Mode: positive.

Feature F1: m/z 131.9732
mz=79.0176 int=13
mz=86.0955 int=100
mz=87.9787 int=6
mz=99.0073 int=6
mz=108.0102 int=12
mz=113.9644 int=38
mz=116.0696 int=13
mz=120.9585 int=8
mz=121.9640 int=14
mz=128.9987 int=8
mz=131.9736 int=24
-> Probably not a sample metabolite as such: iron adduct ion, FeC2H6NO2+. This scan alone may not settle the call. Confidence 0.88. Eluted at 846 s.

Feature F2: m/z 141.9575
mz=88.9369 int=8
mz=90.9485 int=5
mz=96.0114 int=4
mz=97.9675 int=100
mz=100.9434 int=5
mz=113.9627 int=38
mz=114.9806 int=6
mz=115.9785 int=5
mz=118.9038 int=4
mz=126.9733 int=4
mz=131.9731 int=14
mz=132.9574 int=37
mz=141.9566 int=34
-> Likely inorganic or metal-containing ion. Confidence 0.80. Eluted at 847 s.

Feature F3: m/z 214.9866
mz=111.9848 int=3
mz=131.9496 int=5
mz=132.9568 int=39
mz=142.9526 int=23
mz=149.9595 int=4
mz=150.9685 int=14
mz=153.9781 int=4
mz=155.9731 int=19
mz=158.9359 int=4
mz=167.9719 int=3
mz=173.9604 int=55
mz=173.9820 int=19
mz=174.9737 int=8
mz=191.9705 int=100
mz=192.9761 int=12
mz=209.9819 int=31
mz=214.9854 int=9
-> Likely inorganic or metal-containing ion. Confidence 0.80. Eluted at 850 s.

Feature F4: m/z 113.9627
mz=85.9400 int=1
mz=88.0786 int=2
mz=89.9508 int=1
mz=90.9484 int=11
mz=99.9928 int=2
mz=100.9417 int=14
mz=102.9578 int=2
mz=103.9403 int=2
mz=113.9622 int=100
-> Likely inorganic or metal-containing ion. This scan alone may not settle the call. Confidence 0.73. Eluted at 851 s.

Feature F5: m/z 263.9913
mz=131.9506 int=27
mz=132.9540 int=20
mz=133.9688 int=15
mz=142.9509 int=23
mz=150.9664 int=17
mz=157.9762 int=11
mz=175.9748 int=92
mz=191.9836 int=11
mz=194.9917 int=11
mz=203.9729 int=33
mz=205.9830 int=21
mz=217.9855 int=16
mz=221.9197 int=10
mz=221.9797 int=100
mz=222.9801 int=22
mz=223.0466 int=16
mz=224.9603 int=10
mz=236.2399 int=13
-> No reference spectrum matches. Tentative formulas, best first: C6H6N3O7S+ (score 0.37, explains 49%). Precursor loses C2H2O to 221.9797, CH2O2 to 217.9855. Eluted at 853 s.

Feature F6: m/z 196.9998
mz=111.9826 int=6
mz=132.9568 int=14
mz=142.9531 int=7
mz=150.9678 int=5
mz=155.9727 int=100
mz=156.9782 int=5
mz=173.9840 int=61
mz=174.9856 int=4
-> Likely inorganic or metal-containing ion. Confidence 0.80. Eluted at 858 s.

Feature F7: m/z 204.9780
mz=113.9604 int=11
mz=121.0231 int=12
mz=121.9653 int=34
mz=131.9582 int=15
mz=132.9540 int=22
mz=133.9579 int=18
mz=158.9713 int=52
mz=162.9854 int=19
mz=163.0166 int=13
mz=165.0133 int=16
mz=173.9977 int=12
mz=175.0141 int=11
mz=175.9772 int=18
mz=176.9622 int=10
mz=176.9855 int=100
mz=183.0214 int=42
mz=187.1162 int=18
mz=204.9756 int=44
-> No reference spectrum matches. Formula: undetermined. Precursor loses CH2O2 to 158.9713. Eluted at 858 s.

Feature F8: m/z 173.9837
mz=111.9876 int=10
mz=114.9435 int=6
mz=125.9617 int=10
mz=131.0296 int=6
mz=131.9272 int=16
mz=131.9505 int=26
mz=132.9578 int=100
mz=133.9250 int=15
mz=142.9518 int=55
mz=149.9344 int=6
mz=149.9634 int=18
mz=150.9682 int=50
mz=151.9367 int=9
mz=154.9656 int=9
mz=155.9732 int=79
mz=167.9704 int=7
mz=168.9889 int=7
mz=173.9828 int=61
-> Likely inorganic or metal-containing ion. Confidence 0.80. Eluted at 861 s.

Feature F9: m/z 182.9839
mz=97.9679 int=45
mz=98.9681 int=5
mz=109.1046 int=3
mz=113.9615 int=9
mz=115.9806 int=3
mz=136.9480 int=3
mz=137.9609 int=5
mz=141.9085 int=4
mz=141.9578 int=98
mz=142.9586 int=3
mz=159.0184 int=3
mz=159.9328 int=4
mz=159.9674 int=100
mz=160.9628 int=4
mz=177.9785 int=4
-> Likely inorganic or metal-containing ion. Confidence 0.80. Eluted at 864 s.

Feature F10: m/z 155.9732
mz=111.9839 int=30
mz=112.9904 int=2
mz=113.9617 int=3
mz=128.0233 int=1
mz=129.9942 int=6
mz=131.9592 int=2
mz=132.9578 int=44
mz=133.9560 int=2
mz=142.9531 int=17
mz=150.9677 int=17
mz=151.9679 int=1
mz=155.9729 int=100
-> Likely inorganic or metal-containing ion. Confidence 0.80. Eluted at 866 s.

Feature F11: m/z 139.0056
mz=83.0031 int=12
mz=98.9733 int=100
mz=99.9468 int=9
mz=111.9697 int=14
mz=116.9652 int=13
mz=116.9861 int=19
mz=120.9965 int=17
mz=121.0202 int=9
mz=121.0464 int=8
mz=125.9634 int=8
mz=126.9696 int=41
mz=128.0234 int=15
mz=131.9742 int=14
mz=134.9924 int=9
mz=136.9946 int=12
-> Ion formula probably C3H7O4S+. This scan alone may not settle the call. Eluted at 866 s.

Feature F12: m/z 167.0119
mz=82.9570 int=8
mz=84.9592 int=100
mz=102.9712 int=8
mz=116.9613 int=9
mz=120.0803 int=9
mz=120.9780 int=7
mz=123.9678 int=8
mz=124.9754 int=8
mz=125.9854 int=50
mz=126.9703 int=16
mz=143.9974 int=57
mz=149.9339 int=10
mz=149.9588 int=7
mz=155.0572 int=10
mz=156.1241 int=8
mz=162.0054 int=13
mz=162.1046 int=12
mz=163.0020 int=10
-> Probably not a sample metabolite as such: calcium adduct ion, CaC5H7N2O2+. Confidence 0.86. Eluted at 867 s.

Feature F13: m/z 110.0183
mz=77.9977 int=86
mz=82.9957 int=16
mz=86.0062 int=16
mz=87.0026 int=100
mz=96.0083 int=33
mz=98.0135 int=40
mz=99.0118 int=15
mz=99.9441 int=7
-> Probably not a sample metabolite as such: magnesium adduct ion, MgC2H7O2Na+. Confidence 0.81. Eluted at 868 s.

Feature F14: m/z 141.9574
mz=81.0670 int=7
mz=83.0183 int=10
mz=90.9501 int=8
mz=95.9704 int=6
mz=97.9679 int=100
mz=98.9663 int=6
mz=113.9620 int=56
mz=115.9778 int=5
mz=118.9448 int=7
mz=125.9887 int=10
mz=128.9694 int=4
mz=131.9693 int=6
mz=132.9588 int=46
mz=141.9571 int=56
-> Likely inorganic or metal-containing ion. Confidence 0.80. Eluted at 875 s.

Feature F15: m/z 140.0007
mz=95.9726 int=11
mz=97.9629 int=6
mz=98.9738 int=100 [H3O4S+]
mz=107.0132 int=7
mz=110.0147 int=7
mz=112.0246 int=7
mz=113.0394 int=5
mz=113.9425 int=5
mz=113.9586 int=4
mz=116.9830 int=14
mz=117.9852 int=6
mz=120.9965 int=14
mz=130.9591 int=11
mz=134.9968 int=19
mz=140.0029 int=19
-> Ion formula probably C2H6NO4S+. This scan alone may not settle the call. Confidence 0.79. Eluted at 880 s.

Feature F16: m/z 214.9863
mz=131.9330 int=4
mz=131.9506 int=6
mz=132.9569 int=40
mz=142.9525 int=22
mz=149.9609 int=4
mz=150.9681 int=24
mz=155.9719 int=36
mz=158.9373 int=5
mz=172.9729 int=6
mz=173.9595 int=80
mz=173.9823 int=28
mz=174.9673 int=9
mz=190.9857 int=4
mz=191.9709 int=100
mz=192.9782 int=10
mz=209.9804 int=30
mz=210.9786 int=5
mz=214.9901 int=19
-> Likely inorganic or metal-containing ion. Confidence 0.80. Eluted at 882 s.

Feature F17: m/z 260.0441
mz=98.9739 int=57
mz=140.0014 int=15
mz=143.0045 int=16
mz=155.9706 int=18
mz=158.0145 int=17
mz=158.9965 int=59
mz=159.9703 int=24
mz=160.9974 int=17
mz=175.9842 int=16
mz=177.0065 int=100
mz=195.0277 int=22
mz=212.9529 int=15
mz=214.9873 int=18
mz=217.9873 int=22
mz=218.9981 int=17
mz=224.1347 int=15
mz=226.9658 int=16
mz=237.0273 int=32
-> Probably not a sample metabolite as such: calcium adduct ion, CaC8H14NO6+. This scan alone may not settle the call. Confidence 0.93. Eluted at 882 s.

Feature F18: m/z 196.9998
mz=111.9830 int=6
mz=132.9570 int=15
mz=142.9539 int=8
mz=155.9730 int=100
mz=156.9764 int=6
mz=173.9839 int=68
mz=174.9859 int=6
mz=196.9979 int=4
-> Likely inorganic or metal-containing ion. Confidence 0.80. Eluted at 894 s.

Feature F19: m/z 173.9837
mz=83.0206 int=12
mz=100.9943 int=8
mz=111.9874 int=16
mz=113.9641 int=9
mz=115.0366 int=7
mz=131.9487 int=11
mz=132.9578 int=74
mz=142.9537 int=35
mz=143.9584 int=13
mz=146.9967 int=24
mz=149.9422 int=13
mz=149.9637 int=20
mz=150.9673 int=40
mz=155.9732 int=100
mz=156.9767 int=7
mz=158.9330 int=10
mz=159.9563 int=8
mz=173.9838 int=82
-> Likely inorganic or metal-containing ion. Confidence 0.80. Eluted at 895 s.

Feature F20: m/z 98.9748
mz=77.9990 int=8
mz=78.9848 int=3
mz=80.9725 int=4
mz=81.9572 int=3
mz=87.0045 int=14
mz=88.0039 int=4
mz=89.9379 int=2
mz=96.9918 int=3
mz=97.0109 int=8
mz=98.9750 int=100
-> Ion formula probably H3O4S+. Possibly formed in the source. Eluted at 897 s.

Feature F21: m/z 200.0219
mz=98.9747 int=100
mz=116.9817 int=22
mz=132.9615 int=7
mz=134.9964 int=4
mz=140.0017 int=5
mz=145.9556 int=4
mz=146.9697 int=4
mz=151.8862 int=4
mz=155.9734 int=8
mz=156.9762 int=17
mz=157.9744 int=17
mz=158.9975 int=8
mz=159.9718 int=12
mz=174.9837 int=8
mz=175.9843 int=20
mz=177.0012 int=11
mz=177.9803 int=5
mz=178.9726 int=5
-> Likely inorganic or metal-containing ion. Confidence 0.80. Eluted at 897 s.

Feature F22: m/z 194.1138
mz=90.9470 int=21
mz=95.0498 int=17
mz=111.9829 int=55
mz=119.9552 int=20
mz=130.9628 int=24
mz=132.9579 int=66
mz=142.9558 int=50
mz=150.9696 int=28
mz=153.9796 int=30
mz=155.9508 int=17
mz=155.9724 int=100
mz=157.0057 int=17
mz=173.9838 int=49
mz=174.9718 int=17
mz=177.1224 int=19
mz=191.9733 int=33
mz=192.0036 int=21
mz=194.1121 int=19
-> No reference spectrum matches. Formula: undetermined. Eluted at 899 s.

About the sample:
MS platform: maXis
Sample metadata: run type: blank
Title: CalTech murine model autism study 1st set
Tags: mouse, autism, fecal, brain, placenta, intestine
